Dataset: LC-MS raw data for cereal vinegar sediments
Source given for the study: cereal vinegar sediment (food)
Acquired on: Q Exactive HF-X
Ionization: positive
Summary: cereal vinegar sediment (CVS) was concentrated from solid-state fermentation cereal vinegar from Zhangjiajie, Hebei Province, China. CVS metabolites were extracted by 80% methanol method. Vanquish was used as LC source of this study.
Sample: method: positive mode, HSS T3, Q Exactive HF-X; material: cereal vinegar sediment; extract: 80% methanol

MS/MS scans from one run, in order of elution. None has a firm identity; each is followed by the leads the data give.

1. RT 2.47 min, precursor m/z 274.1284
130.0502 | 1000 [C5H8NO3+]
238.0716 | 612
97.0290 | 577 [C5H5O2+]
142.0503 | 209 [C6H8NO3+]
192.0660 | 201 [C10H10NO3+ loss of C2H10O3]
226.0716 | 168 [C10H12NO5+ loss of C2H8O]
256.0822 | 148
109.0290 | 87 [C6H5O2+]
256.1295 | 66
84.0451 | 65 [C4H6NO+]
164.0711 | 58 [C9H10NO2+]
127.0395 | 57 [C6H7O3+]
114.0556 | 51 [C5H8NO2+]
210.0765 | 47 [C10H12NO4+ loss of C2H8O2]
154.0502 | 44 [C7H8NO3+]
197.0926 | 37
239.0746 | 28
257.1125 | 26
-> Best ion formula, uncertain: C12H20NO6+.

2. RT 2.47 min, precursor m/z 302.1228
70.0659 | 1000 [C4H8N+]
155.0819 | 156
125.0476 | 150 [C6H7NO2+•]
140.0710 | 100 [C7H10NO2+]
128.0710 | 98 [C6H10NO2+]
284.1154 | 73
127.0870 | 60
178.0504 | 57
205.0824 | 57
140.0348 | 53 [C6H6NO3+]
256.0818 | 47 [C11H14NO6+ loss of C2H6O]
126.0556 | 43 [C6H8NO2+]
196.0598 | 41
256.1299 | 41
285.1089 | 38
97.0290 | 36
257.1132 | 32
122.0605 | 31
-> Best ion formula, uncertain: C13H20NO7+. This ion alone may not settle the call.

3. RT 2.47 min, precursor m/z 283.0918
283.0936 | 1000 [precursor]
150.0918 | 404 [C9H12NO+]
188.0558 | 360 [C7H10NO5+ loss of C5H5NO]
237.0865 | 220
169.0358 | 193
97.0290 | 159 [C5H5O2+]
96.0451 | 137 [C5H6NO+]
265.1400 | 136
142.0501 | 128 [C6H8NO3+]
247.1261 | 113
70.0660 | 87 [C4H8N+]
136.0402 | 83 [C7H6NO2+]
265.0581 | 83
265.0867 | 82
84.0451 | 81 [C4H6NO+]
184.0603 | 80 [C8H10NO4+ loss of C4H5NO2]
85.0292 | 75 [C4H5O2+]
110.0716 | 75
-> Best ion formula, uncertain: C12H15N2O6+.

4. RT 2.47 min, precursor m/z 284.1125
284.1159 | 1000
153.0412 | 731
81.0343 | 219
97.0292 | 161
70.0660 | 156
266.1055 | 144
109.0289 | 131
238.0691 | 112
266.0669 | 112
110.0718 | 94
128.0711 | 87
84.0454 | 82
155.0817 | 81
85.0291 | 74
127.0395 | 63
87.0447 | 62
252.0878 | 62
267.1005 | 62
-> Mass differences fit C8H13NO5 to 81.0343. Low-mass fragments fit 128.0711 C6H10NO2+, 127.0395 C6H7O3+, 110.0718 C5H8N3+, 109.0289 C6H5O2+, 97.0292 C5H5O2+, 87.0447 C4H7O2+, 85.0291 C4H5O2+, 84.0454 C4H6NO+, 81.0343 C5H5O+, 70.0660 C4H8N+.

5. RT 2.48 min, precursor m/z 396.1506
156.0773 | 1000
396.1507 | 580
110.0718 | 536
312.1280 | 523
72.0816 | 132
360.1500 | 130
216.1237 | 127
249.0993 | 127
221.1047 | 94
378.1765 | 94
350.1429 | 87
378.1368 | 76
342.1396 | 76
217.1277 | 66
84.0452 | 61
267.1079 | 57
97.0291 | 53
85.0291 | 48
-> Low-mass fragments fit 156.0773 C6H10N3O2+, 110.0718 C5H8N3+, 97.0291 C5H5O2+, 84.0452 C4H6NO+, 72.0816 C4H10N+.

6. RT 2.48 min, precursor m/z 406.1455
148.0608 | 1000 [C5H10NO4+]
130.0504 | 947 [C5H8NO3+]
102.0557 | 729 [C4H8NO2+]
371.1453 | 615
244.1193 | 610 [C11H18NO5+]
112.0511 | 584 [C4H6N3O+]
316.0619 | 471
84.0451 | 469 [C4H6NO+]
241.0830 | 466 [C10H13N2O5+]
196.0977 | 392 [C10H14NO3+]
226.0715 | 385 [C10H12NO5+]
388.1751 | 381
244.0403 | 381
259.0924 | 362
275.1246 | 348 [C11H19N2O6+]
256.0826 | 331 [C11H14NO6+]
97.0291 | 306 [C5H5O2+]
231.0984 | 284 [C9H15N2O5+]
-> Ion C15H24N3O10+, likely [M+H]+ of C15H23N3O10; structure open. Likely class: Carboxylic acids and derivatives. A better scan would help confirm this.
Candidates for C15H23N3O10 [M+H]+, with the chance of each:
- 0.44 H-gamma-Glu-gamma-Glu-Glu-OH, NC(CCC(=O)NC(CCC(=O)NC(CCC(=O)O)C(=O)O)C(=O)O)C(=O)O
- 0.05 H-Glu-Glu-Glu-OH, NC(CCC(=O)O)C(=O)NC(CCC(=O)O)C(=O)NC(CCC(=O)O)C(=O)O
- 0.04 NC(CCC(=O)NC(CCC(=O)O)C(=O)NC(CCC(=O)O)C(=O)O)C(=O)O
- 0.03 NC(CCC(=O)O)C(=O)NC(CCC(=O)NC(CCC(=O)O)C(=O)O)C(=O)O
- 0.44 none of these

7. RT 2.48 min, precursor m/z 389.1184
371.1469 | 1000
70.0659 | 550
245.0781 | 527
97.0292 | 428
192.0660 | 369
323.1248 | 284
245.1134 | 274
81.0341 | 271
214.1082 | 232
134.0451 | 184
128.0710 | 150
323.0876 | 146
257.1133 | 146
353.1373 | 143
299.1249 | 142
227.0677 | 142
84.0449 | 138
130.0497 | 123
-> Mass differences fit C6H10O5 to 227.0677. Low-mass fragments fit 128.0710 C6H10NO2+, 97.0292 C5H5O2+, 84.0449 C4H6NO+, 81.0341 C5H5O+, 70.0659 C4H8N+.

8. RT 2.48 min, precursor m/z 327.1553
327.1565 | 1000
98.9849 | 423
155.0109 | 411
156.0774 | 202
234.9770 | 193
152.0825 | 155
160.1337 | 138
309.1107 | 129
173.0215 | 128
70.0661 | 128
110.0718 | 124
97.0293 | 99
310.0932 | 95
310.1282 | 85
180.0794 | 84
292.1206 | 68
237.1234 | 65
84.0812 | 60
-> Mass differences fit H2O + NH3 to 292.1206. Low-mass fragments fit 160.1337 C8H18NO2+, 156.0774 C6H10N3O2+, 152.0825 C7H10N3O+, 110.0718 C5H8N3+, 97.0293 C5H5O2+, 84.0812 C5H10N+, 70.0661 C4H8N+.

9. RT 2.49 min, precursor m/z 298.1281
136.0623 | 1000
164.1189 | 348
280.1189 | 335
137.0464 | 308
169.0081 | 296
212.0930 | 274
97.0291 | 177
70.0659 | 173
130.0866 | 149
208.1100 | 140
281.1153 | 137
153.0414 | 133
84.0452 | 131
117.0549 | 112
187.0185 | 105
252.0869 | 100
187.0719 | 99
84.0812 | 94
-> Mass differences fit H2O to 280.1189, C2H6O to 252.0869. Low-mass fragments fit 164.1189 C9H14N3+, 137.0464 C5H5N4O+, 136.0623 C5H6N5+, 130.0866 C6H12NO2+, 117.0549 C5H9O3+, 97.0291 C5H5O2+, 84.0812 C5H10N+, 84.0452 C4H6NO+, 70.0659 C4H8N+.

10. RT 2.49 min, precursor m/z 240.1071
84.0452 | 1000
130.0503 | 416
222.0759 | 380
109.0290 | 332 [C6H5O2+]
127.0395 | 321 [C6H7O3+]
187.0608 | 231 [C8H11O5+ loss of 2 H2O + NH3]
97.0291 | 213 [C5H5O2+]
194.0717 | 177
223.0724 | 177
85.0292 | 168 [C4H5O2+]
205.0716 | 161 [C8H13O6+ loss of H2O + NH3]
223.0361 | 128
81.0343 | 121 [C5H5O+]
192.0663 | 120
145.0501 | 119 [C6H9O4+ loss of C2H9NO3]
96.0451 | 110
114.0556 | 104
180.0660 | 101
-> Best ion formula, uncertain: C8H18NO7+.

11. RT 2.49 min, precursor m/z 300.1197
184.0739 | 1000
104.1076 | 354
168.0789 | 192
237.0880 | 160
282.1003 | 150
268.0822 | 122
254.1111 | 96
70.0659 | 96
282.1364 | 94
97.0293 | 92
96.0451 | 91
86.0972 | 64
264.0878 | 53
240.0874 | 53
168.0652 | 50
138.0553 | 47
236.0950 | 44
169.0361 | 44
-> Mass differences fit C5H8O4 to 168.0789. Tentative formulas, best first: C12H18N3O6+ (score 0.72, explains 72%). Top candidate: [M+H]+ of C12H17N3O6. Assuming C12H18N3O6+: peaks explained: 240.0874 C11H14NO5+, 237.0880 C11H13N2O4+, 138.0553 C7H8NO2+, 104.1076 C5H14NO+, 97.0293 C5H5O2+, 96.0451 C5H6NO+, 86.0972 C5H12N+, 70.0659 C4H8N+.

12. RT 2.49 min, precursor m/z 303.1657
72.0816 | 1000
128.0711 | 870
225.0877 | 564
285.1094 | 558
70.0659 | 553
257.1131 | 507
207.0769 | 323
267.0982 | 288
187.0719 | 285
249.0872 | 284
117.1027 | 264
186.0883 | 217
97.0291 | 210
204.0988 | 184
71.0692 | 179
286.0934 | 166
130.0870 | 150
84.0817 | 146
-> Low-mass fragments fit 130.0870 C6H12NO2+, 128.0711 C6H10NO2+, 117.1027 C5H13N2O+, 97.0291 C5H5O2+, 84.0817 C5H10N+, 72.0816 C4H10N+, 70.0659 C4H8N+.

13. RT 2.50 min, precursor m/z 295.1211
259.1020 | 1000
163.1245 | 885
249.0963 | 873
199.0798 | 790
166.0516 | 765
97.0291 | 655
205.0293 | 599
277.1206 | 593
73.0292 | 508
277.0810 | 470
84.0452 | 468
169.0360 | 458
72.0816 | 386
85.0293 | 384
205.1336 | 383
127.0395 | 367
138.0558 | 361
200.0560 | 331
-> Mass differences fit 2 H2O to 259.1020. Low-mass fragments fit 138.0558 C7H8NO2+, 97.0291 C5H5O2+, 85.0293 C4H5O2+, 84.0452 C4H6NO+, 73.0292 C3H5O2+, 72.0816 C4H10N+.

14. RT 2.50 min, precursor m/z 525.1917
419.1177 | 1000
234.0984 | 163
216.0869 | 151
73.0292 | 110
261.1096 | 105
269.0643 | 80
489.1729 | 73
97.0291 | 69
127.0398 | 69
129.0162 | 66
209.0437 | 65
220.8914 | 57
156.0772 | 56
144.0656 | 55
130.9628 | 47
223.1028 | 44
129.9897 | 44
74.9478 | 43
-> Low-mass fragments fit 156.0772 C6H10N3O2+, 144.0656 C6H10NO3+, 127.0398 C6H7O3+, 97.0291 C5H5O2+, 73.0292 C3H5O2+.

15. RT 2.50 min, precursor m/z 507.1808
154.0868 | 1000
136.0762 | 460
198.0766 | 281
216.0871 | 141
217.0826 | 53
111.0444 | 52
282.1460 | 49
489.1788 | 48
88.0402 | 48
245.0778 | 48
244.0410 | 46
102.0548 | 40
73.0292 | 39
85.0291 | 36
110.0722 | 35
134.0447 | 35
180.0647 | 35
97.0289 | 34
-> Low-mass fragments fit 154.0868 C8H12NO2+, 136.0762 C8H10NO+, 111.0444 C6H7O2+.

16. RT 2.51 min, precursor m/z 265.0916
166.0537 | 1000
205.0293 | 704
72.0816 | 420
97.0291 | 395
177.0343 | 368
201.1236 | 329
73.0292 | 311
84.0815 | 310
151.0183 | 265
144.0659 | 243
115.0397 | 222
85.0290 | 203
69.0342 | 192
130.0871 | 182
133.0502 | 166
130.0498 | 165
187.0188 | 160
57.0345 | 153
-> Mass differences fit C5H8O4 to 133.0502, C6H12O6 to 85.0290. Low-mass fragments fit 144.0659 C6H10NO3+, 133.0502 C5H9O4+, 130.0871 C6H12NO2+, 115.0397 C5H7O3+, 97.0291 C5H5O2+, 85.0290 C4H5O2+, 84.0815 C5H10N+, 73.0292 C3H5O2+, 72.0816 C4H10N+, 69.0342 C4H5O+.

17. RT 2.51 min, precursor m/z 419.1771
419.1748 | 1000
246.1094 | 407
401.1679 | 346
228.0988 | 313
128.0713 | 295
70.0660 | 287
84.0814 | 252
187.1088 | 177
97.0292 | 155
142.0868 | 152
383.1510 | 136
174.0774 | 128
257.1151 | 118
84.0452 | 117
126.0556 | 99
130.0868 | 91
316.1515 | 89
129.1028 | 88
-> Mass differences fit H2O to 401.1679. Tentative formulas, best first: C16H27N4O9+ (score 0.72, explains 95%). Top candidate: [M+H]+ of C16H26N4O9. Assuming C16H27N4O9+: fragment formulas: 401.1679 C16H25N4O8+, 316.1515 C13H22N3O6+, 257.1151 C11H17N2O5+, 246.1094 C9H16N3O5+, 228.0988 C9H14N3O4+, 187.1088 C8H15N2O3+, 174.0774 C7H12NO4+, 142.0868 C7H12NO2+, 130.0868 C6H12NO2+, 129.1028 C6H13N2O+, 128.0713 C6H10NO2+, 126.0556 C6H8NO2+, 97.0292 C5H5O2+, 84.0814 C5H10N+, 84.0452 C4H6NO+, 70.0660 C4H8N+.

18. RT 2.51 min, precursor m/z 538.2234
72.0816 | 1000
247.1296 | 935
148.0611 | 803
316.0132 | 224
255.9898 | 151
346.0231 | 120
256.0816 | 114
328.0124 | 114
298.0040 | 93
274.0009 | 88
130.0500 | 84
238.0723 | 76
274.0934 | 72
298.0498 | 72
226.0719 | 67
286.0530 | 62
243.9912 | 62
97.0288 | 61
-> Low-mass fragments fit 148.0611 C5H10NO4+, 130.0500 C5H8NO3+, 97.0288 C5H5O2+, 72.0816 C4H10N+.

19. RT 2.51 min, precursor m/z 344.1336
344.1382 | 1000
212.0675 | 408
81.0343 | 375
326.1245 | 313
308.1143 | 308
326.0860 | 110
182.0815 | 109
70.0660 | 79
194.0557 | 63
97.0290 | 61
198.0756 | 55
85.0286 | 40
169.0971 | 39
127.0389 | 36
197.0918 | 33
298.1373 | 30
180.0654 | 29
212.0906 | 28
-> Mass differences fit H2O to 326.1245, 2 H2O to 308.1143, C6H10O4 to 198.0756, C6H10O5 to 182.0815. Low-mass fragments fit 97.0290 C5H5O2+, 85.0286 C4H5O2+, 81.0343 C5H5O+, 70.0660 C4H8N+.

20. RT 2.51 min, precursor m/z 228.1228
182.0809 | 1000
228.1241 | 627 [precursor]
96.0451 | 393 [C5H6NO+]
210.0758 | 150
97.0291 | 150 [C5H5O2+]
84.0451 | 148 [C4H6NO+]
200.0922 | 139 [C9H14NO4+ loss of C2H4]
85.0292 | 119 [C4H5O2+]
142.0867 | 116 [C7H12NO2+ loss of C4H6O2]
72.0816 | 108 [C4H10N+]
97.0483 | 86
192.0659 | 76
70.0659 | 75 [C4H8N+]
154.0869 | 73 [C8H12NO2+ loss of C3H6O2]
210.1110 | 69
184.0606 | 65 [C8H10NO4+ loss of C3H8]
156.0657 | 64 [C7H10NO3+ loss of C4H8O]
205.0292 | 61
-> Composition C11H18NO4+; not identified further.

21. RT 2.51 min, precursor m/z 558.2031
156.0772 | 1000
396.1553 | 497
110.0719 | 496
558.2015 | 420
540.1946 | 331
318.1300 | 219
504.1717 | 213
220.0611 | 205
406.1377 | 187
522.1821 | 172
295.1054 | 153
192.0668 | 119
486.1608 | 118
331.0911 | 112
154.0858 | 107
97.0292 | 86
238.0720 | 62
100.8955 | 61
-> Mass differences fit H2O to 540.1946. Low-mass fragments fit 156.0772 C6H10N3O2+, 110.0719 C5H8N3+, 97.0292 C5H5O2+.

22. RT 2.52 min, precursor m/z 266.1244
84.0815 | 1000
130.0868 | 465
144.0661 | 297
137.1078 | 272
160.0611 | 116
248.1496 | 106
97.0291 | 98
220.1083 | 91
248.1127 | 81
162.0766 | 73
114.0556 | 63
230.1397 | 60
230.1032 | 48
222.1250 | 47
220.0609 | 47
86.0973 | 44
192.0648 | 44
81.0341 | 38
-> Tentative formulas, best first: C11H16N5O3+ (score 0.65, explains 69%); C10H20NO7+ (score 0.33, explains 65%). Top candidate: [M+H]+ of C11H15N5O3. Assuming C11H16N5O3+: fragment formulas: 144.0661 C6H10NO3+, 137.1078 C8H13N2+, 130.0868 C6H12NO2+, 114.0556 C5H8NO2+, 97.0291 C5H5O2+, 86.0973 C5H12N+, 84.0815 C5H10N+.

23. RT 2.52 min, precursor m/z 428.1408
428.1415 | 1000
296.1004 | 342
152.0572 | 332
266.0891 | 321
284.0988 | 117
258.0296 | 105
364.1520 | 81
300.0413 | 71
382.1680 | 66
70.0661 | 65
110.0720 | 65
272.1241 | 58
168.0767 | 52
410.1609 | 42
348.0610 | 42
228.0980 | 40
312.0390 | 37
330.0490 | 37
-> Mass differences fit C5H8O4 to 296.1004, C6H10O5 to 266.0891. Low-mass fragments fit 110.0720 C5H8N3+, 70.0661 C4H8N+.

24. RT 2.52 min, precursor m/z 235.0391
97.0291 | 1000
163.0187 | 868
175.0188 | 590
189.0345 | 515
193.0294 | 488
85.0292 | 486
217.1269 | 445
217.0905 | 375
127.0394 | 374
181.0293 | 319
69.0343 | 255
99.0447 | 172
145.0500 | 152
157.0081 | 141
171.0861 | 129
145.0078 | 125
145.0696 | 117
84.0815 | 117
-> Mass differences fit C2H2O to 193.0294, CH2O2 to 189.0345, C2H4O2 to 175.0188. Low-mass fragments fit 127.0394 C6H7O3+, 99.0447 C5H7O2+, 97.0291 C5H5O2+, 85.0292 C4H5O2+, 84.0815 C5H10N+, 69.0343 C4H5O+.

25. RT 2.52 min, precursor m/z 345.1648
345.1654 | 1000 [precursor]
70.0660 | 278 [C4H8N+]
327.1241 | 168
211.1561 | 145
81.0343 | 142 [C5H5O+]
111.0447 | 138 [C6H7O2+]
328.1488 | 137
328.1908 | 123
183.1135 | 116 [C9H15N2O2+]
274.1879 | 114
213.1236 | 104 [C10H17N2O3+]
309.1140 | 104
214.1060 | 95
297.1455 | 89 [C14H21N2O5+ loss of CH4O2]
299.1256 | 82 [C13H19N2O6+ loss of C2H6O]
328.1030 | 78
150.0917 | 76 [C9H12NO+]
202.1073 | 76
-> Best ion formula, uncertain: C15H25N2O7+. A better scan would help confirm this.
